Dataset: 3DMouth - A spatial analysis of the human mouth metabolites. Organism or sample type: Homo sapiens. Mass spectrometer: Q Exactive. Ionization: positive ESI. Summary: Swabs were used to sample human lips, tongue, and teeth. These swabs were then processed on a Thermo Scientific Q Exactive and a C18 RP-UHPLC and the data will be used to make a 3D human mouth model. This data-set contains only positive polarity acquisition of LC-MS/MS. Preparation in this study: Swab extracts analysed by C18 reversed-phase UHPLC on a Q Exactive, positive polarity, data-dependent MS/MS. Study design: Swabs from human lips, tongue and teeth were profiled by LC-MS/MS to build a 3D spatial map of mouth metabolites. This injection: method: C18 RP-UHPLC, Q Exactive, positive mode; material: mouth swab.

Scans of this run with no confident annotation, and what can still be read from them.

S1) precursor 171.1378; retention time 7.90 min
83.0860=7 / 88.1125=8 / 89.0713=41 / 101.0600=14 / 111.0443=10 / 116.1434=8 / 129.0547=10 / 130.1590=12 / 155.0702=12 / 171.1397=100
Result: Assigned ions: 101.0600 C5H9O2+, 83.0860 C6H11+. Tentative composition C10H19O2+.

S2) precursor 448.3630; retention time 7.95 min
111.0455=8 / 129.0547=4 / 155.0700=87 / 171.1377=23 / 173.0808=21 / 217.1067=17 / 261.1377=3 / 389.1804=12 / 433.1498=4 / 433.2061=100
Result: Fragment formulas: 171.1377 C10H19O2+, 155.0700 C8H11O3+. C24H50NO6+; most likely C24H46O6 as [M+NH4]+. No structure assigned. (p = 0.76)

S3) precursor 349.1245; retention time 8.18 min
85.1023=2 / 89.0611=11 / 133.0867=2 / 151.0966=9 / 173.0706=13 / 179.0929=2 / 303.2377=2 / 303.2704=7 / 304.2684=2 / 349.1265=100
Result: By mass alone: 89.0611 C4H9O2+, 85.1023 C6H13+. Candidate ion formulas, none certain: C13H21N2O9+ 0.25. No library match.
